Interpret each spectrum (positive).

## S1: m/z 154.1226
strong (>30%): 71.0500 [C4H7O+ (C5H9N lost)] 84.0816 [C5H10N+ (C4H6O lost)] 95.0862 [C7H11+ (C2H5NO lost)] 109.1018 [C8H13+ (CH3NO lost)] 154.1230 [precursor]
medium (5-30%): 57.0709 [C4H9+ (C5H7NO lost)] 67.0552 [C5H7+ (C4H9NO lost)] 81.0707 [C6H9+ (C3H7NO lost)] 109.0654 [C7H9O+ (C2H7N lost)] 112.0843
Annotation: Likely formula C9H15NO ([M+H]+, ion C9H16NO+). Confidence 0.81. Retention time: 11.1 min.

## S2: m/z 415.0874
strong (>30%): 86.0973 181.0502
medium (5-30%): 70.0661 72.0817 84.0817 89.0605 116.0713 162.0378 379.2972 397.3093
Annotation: By mass alone: 116.0713 C5H10NO2+, 89.0605 C4H9O2+, 86.0973 C5H12N+, 84.0817 C5H10N+, 72.0817 C4H10N+, 70.0661 C4H8N+. Candidate ion formulas, none certain: C11H20N4O11P+, score 0.23. Retention time: 10.0 min.

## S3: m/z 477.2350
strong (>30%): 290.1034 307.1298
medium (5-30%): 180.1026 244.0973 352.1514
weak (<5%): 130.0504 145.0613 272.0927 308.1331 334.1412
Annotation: Candidate ion formulas, none certain: C23H33N4O7+, score 0.14. Retention time: 10.8 min.

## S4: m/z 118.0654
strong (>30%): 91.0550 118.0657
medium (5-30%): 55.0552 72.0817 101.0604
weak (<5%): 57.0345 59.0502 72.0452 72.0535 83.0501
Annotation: Composition C8H8N+; not identified further. May be an in-source fragment. Retention time: 11.2 min.

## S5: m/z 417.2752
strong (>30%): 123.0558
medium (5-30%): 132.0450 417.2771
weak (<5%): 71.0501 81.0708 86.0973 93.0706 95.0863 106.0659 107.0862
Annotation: Candidate ion formulas, none certain: C24H37N2O4+, score 0.54. If C24H37N2O4+: peaks explained: 132.0450 C8H6NO+, 123.0558 C6H7N2O+, 95.0863 C7H11+. Retention time: 10.9 min.

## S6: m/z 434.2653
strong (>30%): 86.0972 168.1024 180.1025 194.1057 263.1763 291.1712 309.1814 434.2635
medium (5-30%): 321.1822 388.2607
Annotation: Neutral losses: CH2O2 to 388.2607. Candidate ion formulas, none certain: C23H36N3O5+, score 0.86. Top candidate: [M+H]+ of C23H35N3O5. If C23H36N3O5+: fragments: 388.2607 C22H34N3O3+, 321.1822 C17H25N2O4+, 309.1814 C16H25N2O4+, 291.1712 C16H23N2O3+, 263.1763 C15H23N2O2+, 180.1025 C10H14NO2+, 168.1024 C9H14NO2+, 86.0972 C5H12N+. Retention time: 10.7 min.

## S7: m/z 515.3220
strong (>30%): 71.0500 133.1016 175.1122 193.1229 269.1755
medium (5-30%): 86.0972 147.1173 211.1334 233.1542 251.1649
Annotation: By mass alone: 147.1173 C11H15+, 133.1016 C10H13+, 86.0972 C5H12N+, 71.0500 C4H7O+. Retention time: 9.8 min.

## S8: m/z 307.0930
strong (>30%): 130.0656 [C9H8N+] 157.0765 [C10H9N2+] 158.0605 [C10H8NO+] 175.0872 [C10H11N2O+] 225.1241
medium (5-30%): 112.0222 114.0378 116.0712 [C5H10NO2+] 243.0774 [C13H11N2O3+ (CH2O2 + H2O lost)] 261.0879 [C13H13N2O4+ (CH2O2 lost)]
Annotation: Likely formula C14H14N2O6 ([M+H]+, ion C14H15N2O6+). Confidence 0.72. Retention time: 9.7 min.

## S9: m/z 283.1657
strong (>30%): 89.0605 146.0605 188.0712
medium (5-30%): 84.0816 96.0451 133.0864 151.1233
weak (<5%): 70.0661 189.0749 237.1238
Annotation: Candidate ion formulas, none certain: C14H23N2O4+, score 0.56. Top candidate: [M+H]+ of C14H22N2O4. If C14H23N2O4+: peaks explained: 237.1238 C12H17N2O3+, 188.0712 C11H10NO2+, 151.1233 C9H15N2+, 146.0605 C9H8NO+, 96.0451 C5H6NO+, 84.0816 C5H10N+, 70.0661 C4H8N+. Retention time: 9.7 min.

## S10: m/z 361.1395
strong (>30%): 247.1699 248.1733 255.1139 [C15H15N2O2+] 273.1242 [C15H17N2O3+ (C3H4O3 lost)] 283.1086 [C16H15N2O3+ (C2H6O3 lost)] 301.1192 [C16H17N2O4+ (C2H4O2 lost)] 361.1400 [precursor]
medium (5-30%): 95.0862 [C7H11+] 237.1856 333.1453 [C17H21N2O5+ (CO lost)]
Annotation: Ion formula probably C18H21N2O6+. Confidence 0.82. Retention time: 11.0 min.

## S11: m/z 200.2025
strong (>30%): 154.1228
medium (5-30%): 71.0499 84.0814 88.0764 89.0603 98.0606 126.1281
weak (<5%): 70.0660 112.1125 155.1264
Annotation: By mass alone: 126.1281 C8H16N+, 88.0764 C4H10NO+, 84.0814 C5H10N+, 71.0499 C4H7O+. Retention time: 11.1 min.

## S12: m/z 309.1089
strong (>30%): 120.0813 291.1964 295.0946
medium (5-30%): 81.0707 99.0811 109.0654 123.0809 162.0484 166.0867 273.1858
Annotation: By mass alone: 120.0813 C8H10N+, 109.0654 C7H9O+, 99.0811 C6H11O+, 81.0707 C6H9+. Retention time: 10.3 min.

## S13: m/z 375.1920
strong (>30%): 84.0816 [C5H10N+] 128.0712 [C6H10NO2+] 315.1715 [C18H23N2O3+ (C2H4O2 lost)]
medium (5-30%): 70.0661 [C4H8N+] 86.0972 [C5H12N+] 130.0867 [C6H12NO2+] 297.1605 [C18H21N2O2+ (C2H6O3 lost)] 312.1606 [C19H22NO3+ (CH5NO2 lost)] 339.1717 [C20H23N2O3+ (2 H2O lost)] 375.1944 [precursor]
Annotation: Likely formula C20H26N2O5 ([M+H]+, ion C20H27N2O5+). Confidence 0.81. Retention time: 9.7 min.

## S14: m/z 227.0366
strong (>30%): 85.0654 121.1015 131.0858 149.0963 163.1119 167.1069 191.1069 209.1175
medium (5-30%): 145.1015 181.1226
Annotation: By mass alone: 131.0858 C10H11+, 85.0654 C5H9O+. Retention time: 10.2 min.

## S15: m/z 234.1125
strong (>30%): 144.0812 [C10H10N+ (C3H6O3 lost)] 168.0812 [C12H10N+ (CH6O3 lost)] 170.0965 [C12H12N+ (CH2O2 + H2O lost)] 188.0712 [C11H10NO2+ (C2H6O lost)] 191.0820 217.0972
medium (5-30%): 130.0656 [C9H8N+] 156.0812 [C11H10N+ (C2H6O3 lost)] 180.0814 [C13H10N+ (3 H2O lost)] 198.0921 [C13H12NO+ (2 H2O lost)]
Annotation: Likely formula C13H15NO3 ([M+H]+, ion C13H16NO3+). Confidence 0.89. Retention time: 10.5 min.

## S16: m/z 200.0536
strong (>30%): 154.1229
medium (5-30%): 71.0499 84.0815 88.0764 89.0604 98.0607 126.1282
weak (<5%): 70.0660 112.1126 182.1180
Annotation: By mass alone: 98.0607 C5H8NO+, 89.0604 C4H9O2+, 88.0764 C4H10NO+, 71.0499 C4H7O+. Retention time: 11.1 min.

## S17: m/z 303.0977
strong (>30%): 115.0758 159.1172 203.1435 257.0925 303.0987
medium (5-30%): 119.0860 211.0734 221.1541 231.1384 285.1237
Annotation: Composition C15H15N2O5+; not identified further. Another ion of the same compound would help confirm this. Retention time: 10.7 min.

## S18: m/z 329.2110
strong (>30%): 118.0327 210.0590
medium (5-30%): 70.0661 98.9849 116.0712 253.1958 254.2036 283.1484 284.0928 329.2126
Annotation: By mass alone: 116.0712 C5H10NO2+, 70.0661 C4H8N+. Retention time: 10.6 min.

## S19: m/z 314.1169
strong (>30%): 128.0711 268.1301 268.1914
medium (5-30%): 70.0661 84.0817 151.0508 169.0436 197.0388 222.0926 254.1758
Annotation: By mass alone: 84.0817 C5H10N+, 70.0661 C4H8N+. Retention time: 9.8 min.

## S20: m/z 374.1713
strong (>30%): 142.0867 [C7H12NO2+] 374.1721 [precursor]
medium (5-30%): 84.0816 [C5H10N+] 86.0972 [C5H12N+] 116.0712 [C5H10NO2+] 128.0712 [C6H10NO2+] 243.0883 314.1511 [C17H20N3O3+ (C2H4O2 lost)] 328.1664 [C18H22N3O3+ (CH2O2 lost)] 357.1183
Annotation: Likely formula C19H23N3O5 ([M+H]+, ion C19H24N3O5+). Confidence 0.81. Retention time: 9.8 min.

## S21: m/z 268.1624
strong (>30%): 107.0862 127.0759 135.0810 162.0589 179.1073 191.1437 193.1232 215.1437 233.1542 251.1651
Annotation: No confident match or formula. Retention time: 9.9 min.

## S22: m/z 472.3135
strong (>30%): 86.0972 [C5H12N+] 200.1400 [C9H18N3O2+]
medium (5-30%): 70.0660 [C4H8N+] 72.0816 [C4H10N+] 84.0815 [C5H10N+] 116.0711 [C5H10NO2+] 155.1183 [C8H15N2O+] 183.1135 [C9H15N2O2+] 228.1349 [C10H18N3O3+] 245.1866 [C12H25N2O3+]
Annotation: Likely formula C22H41N5O6 ([M+H]+, ion C22H42N5O6+). Confidence 0.89. Retention time: 9.8 min.

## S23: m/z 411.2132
strong (>30%): 70.0660 [C4H8N+] 72.0817 [C4H10N+] 164.1076 [C10H14NO+] 200.1289 [C10H18NO3+] 357.1822 [C20H25N2O4+ (3 H2O lost)] 375.2655 393.2767
medium (5-30%): 86.0972 [C5H12N+] 340.2282 357.2516
Annotation: Ion formula probably C20H31N2O7+. A better scan would help confirm this. Confidence 0.72. Retention time: 9.9 min.

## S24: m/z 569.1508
strong (>30%): 181.0500 [C9H9O4+]
medium (5-30%): 137.0601 [C8H9O2+] 179.0709 [C10H11O3+]
Annotation: Ion formula probably C25H29O15+. Confidence 0.84. Retention time: 11.1 min.

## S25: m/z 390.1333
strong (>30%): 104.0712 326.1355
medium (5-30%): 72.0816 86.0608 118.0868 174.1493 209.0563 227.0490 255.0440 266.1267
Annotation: By mass alone: 118.0868 C5H12NO2+, 104.0712 C4H10NO2+, 86.0608 C4H8NO+, 72.0816 C4H10N+. Candidate ion formulas, none certain: C15H24N3O7S+, score 0.43. Retention time: 10.1 min.

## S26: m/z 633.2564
strong (>30%): 456.1573 [C26H22N3O5+] 474.1677 [C26H24N3O6+]
medium (5-30%): 86.0973 [C5H12N+] 148.0609 [C5H10NO4+] 188.0712 [C11H10NO2+] 414.1460 [C24H20N3O4+] 446.1725 [C25H24N3O5+] 457.1644 475.1720 597.2368 [C33H33N4O7+ (2 H2O lost)]
Annotation: Likely formula C33H36N4O9 ([M+H]+, ion C33H37N4O9+). Confidence 0.78. Retention time: 10.6 min.

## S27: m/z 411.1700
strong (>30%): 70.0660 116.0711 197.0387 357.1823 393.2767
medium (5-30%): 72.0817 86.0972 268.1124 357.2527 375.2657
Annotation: By mass alone: 116.0711 C5H10NO2+, 86.0972 C5H12N+, 72.0817 C4H10N+, 70.0660 C4H8N+. Retention time: 10.0 min.

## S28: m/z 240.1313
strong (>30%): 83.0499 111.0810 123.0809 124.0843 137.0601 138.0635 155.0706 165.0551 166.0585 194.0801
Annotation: Ion formula probably C13H19O4+. The selected precursor is its M+1 isotope peak. Confidence 0.79. Retention time: 10.8 min.

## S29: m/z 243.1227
strong (>30%): 119.0860 [C9H11+] 161.0965 [C11H13O+ (CH6O4 lost)] 165.0915 [C10H13O2+ (C2H6O3 lost)] 179.1071 [C11H15O2+ (CH2O2 + H2O lost)] 187.1235 215.1189
medium (5-30%): 160.1124 167.0707 [C9H11O3+ (C3H8O2 lost)] 189.0915 [C12H13O2+ (3 H2O lost)] 207.1021 [C12H15O3+ (2 H2O lost)]
Annotation: Likely formula C12H18O5 ([M+H]+, ion C12H19O5+). Confidence 0.80. Retention time: 10.5 min.

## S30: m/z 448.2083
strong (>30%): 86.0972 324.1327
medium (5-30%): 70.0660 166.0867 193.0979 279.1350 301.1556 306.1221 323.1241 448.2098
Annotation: Candidate ion formulas, none certain: C22H30N3O7+, score 0.68. Top candidate: [M+H]+ of C22H29N3O7. If C22H30N3O7+: main product ions: 323.1241 C15H19N2O6+, 301.1556 C17H21N2O3+, 279.1350 C14H19N2O4+, 193.0979 C10H13N2O2+, 166.0867 C9H12NO2+, 86.0972 C5H12N+, 70.0660 C4H8N+. Retention time: 9.9 min.

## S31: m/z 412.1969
strong (>30%): 69.0344 [C4H5O+] 70.0660 [C4H8N+] 72.0817 [C4H10N+] 86.0972 [C5H12N+] 99.0448 [C5H7O2+] 117.0702 [C9H9+] 132.1024 [C6H14NO2+]
medium (5-30%): 116.0712 [C5H10NO2+] 120.0813 [C8H10N+] 155.0860 [C12H11+]
Annotation: Likely formula C20H29NO8 ([M+H]+, ion C20H30NO8+). Confidence 0.77. Retention time: 10.0 min.

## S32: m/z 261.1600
strong (>30%): 130.0656 [C9H8N+]
medium (5-30%): 86.0973 [C5H12N+] 97.0655 [C6H9O+] 133.1017 [C10H13+] 161.0967 [C11H13O+] 179.1073 [C11H15O2+ (C4H6N2 lost)] 189.0918 [C12H13O2+ (C3H8N2 lost)] 197.1179 207.1024 243.1238
Annotation: Ion formula probably C15H21N2O2+. Confidence 0.59. Retention time: 10.0 min.

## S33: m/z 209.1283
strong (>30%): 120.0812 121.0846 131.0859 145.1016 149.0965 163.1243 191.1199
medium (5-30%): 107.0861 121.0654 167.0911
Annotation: Neutral losses: CH2O2 to 163.1243. Candidate ion formulas, none certain: C11H17N2O2+, score 0.92. Top candidate: [M+H]+ of C11H16N2O2. If C11H17N2O2+: main product ions: 191.1199 C11H15N2O+, 163.1243 C10H15N2+, 149.0965 C10H13O+, 131.0859 C10H11+, 121.0654 C8H9O+, 120.0812 C8H10N+, 107.0861 C8H11+. Retention time: 10.7 min.

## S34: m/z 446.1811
strong (>30%): 99.0448 [C5H7O2+] 117.0704 [C9H9+] 120.0813 [C8H10N+] 166.0868 [C9H12NO2+]
medium (5-30%): 69.0344 [C4H5O+] 117.0554 [C5H9O3+] 118.0868 [C5H12NO2+] 129.0704 [C10H9+] 131.0860 [C10H11+] 155.0860 [C12H11+]
Annotation: Ion formula probably C23H28NO8+. Confidence 0.83. Retention time: 10.6 min.

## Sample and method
Organism or sample type: Mus musculus
Acquired on: Q-Exactive
Study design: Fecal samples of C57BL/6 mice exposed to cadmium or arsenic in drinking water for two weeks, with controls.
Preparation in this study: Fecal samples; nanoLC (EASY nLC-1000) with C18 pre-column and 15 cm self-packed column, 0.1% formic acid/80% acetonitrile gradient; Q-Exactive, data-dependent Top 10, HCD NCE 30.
Time: 2 weeks exposure
Medium: drinking water
Method: nanoLC Q-Exactive positive DDA
Material: feces
Strain: C57BL/6
Dataset: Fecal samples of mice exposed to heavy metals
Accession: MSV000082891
